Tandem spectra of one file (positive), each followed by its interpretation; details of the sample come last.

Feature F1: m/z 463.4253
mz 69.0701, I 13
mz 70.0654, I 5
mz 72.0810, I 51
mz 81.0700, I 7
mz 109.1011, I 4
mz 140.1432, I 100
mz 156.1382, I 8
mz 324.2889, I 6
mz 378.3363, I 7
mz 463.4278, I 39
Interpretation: Likely formula C29H54N2O2 ([M+H]+, ion C29H55N2O2+). Retention time: 4.0 min.

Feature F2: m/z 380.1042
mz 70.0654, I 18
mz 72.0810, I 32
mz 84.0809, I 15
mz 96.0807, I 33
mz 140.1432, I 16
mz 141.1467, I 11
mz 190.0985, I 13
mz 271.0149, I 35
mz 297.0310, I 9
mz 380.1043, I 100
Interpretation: Fragments with one fitting formula: 96.0807 C6H10N+, 72.0810 C4H10N+, 70.0654 C4H8N+. Tentative formulas, best first: C22H19ClNO3+ 0.10. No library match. Retention time: 4.1 min.

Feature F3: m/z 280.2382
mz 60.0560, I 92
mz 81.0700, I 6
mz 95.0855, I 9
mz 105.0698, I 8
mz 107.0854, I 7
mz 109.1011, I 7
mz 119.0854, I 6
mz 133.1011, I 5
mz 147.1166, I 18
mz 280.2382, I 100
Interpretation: Best ion formula, uncertain: C16H30N3O+. The call may need more than this one scan. Retention time: 4.1 min.

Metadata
Source given for the study: environmental samples
Instrument: Q Exactive
Method: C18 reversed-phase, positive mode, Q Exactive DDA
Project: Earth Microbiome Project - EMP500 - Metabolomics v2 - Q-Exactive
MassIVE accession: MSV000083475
